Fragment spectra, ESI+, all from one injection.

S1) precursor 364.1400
strong (>30%): 151.039 [C8H7O3+] 167.070 [C9H11O3+] 181.049 [C9H9O4+] 303.086 [C16H15O6+ loss of C2H7NO]
medium (5-30%): 85.028 [C4H5O2+] 103.039 [C4H7O3+] 123.044 [C7H7O2+] 127.039 [C6H7O3+] 137.059 [C8H9O2+] 139.039 [C7H7O3+] 147.044 [C9H7O2+] 165.055 [C9H9O3+] 168.074 193.049 [C10H9O4+] 304.089
weak (<5%): 57.070 97.029 99.044 109.028 182.053 195.066 285.077
-> Best ion formula, uncertain: C18H22NO7+. Estimated probability 0.53. Retention time: 0.7 min.

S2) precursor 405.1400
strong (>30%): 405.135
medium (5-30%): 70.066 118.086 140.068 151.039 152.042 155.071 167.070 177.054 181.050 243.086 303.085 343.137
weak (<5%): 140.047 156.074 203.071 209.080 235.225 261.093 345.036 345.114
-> Neutral losses: C6H10O5 to 243.086. Low-mass fragments fit 155.071 C8H11O3+, 118.086 C5H12NO2+, 70.066 C4H8N+. Often a marker: 70.066 (proline immonium); isomers are possible. Retention time: 0.8 min.

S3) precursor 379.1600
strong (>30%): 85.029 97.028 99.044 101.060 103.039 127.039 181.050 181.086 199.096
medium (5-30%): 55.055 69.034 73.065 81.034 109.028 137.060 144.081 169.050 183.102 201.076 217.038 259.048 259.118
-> Ranked ion formulas (unconfirmed): C17H23N4O6+ (100% of fragment height). Neutral losses: C6H12O6 to 199.096, C12H20O10 to 55.055. Low-mass fragments fit 144.081 C10H10N+, 103.039 C4H7O3+, 85.029 C4H5O2+, 69.034 C4H5O+, 55.055 C4H7+. Retention time: 1.5 min.

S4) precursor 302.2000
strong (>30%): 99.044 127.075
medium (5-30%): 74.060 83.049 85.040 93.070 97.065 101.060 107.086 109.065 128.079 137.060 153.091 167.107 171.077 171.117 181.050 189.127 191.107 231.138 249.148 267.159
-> Low-mass fragments fit 107.086 C8H11+, 93.070 C7H9+, 85.040 C3H5N2O+, 74.060 C3H8NO+. Retention time: 2.1 min.

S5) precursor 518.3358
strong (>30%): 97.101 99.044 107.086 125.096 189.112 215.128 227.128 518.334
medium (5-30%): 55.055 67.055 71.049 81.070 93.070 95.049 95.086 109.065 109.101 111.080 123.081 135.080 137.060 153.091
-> Low-mass fragments fit 109.101 C8H13+, 107.086 C8H11+, 97.101 C7H13+, 95.086 C7H11+, 93.070 C7H9+, 81.070 C6H9+, 71.049 C4H7O+, 67.055 C5H7+, 55.055 C4H7+. Retention time: 2.7 min.

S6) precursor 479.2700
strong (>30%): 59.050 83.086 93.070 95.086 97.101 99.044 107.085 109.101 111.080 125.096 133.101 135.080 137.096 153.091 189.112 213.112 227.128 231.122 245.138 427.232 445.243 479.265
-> Low-mass fragments fit 109.101 C8H13+, 107.085 C8H11+, 97.101 C7H13+, 95.086 C7H11+, 93.070 C7H9+, 83.086 C6H11+, 59.050 C3H7O+. Retention time: 2.8 min.

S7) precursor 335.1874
strong (>30%): 335.183 [C19H27O5+ (precursor)]
medium (5-30%): 81.070 [C6H9+] 83.049 [C5H7O+] 85.065 [C5H9O+] 93.070 [C7H9+] 95.086 [C7H11+] 99.044 [C5H7O2+] 99.080 [C6H11O+] 105.070 [C8H9+] 107.086 [C8H11+] 109.065 [C7H9O+] 109.101 [C8H13+] 111.080 [C7H11O+] 119.086 [C9H11+] 121.101 123.080 125.096 133.101 135.081 145.101 [C11H13+] 149.096 [C10H13O+] 151.112 [C10H15O+]
-> Best ion formula, uncertain: C19H27O5+. A better scan would help confirm this. Estimated probability 0.52. Retention time: 3.1 min.

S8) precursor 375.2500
strong (>30%): 123.080 141.091 [C8H13O2+]
medium (5-30%): 59.050 [C3H7O+] 81.070 [C6H9+] 93.070 [C7H9+] 95.086 [C7H11+] 97.065 [C6H9O+] 97.101 [C7H13+] 99.044 [C5H7O2+] 105.070 [C8H9+] 107.086 [C8H11+] 109.101 [C8H13+] 121.101 125.096 149.096 [C10H13O+] 151.075 [C9H11O2+] 155.107 [C9H15O2+] 169.122 [C10H17O2+] 183.102 [C10H15O3+] 187.133 [C10H19O3+] 189.112 [C9H17O4+] 277.215 [C18H29O2+ loss of C5H6O2]
-> Best ion formula, uncertain: C23H35O4+. A better scan would help confirm this. Estimated probability 0.74. Retention time: 3.2 min.

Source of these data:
Source: Homo sapiens
Acquired on: Q Exactive
Study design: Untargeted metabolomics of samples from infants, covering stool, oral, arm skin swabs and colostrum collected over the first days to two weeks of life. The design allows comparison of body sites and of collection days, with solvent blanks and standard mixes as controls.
Sample metadata: extract: ethanol-water (9:1); material: oral cavity swab; time: day 2; method: C18 reverse phase, positive ESI, Q Exactive
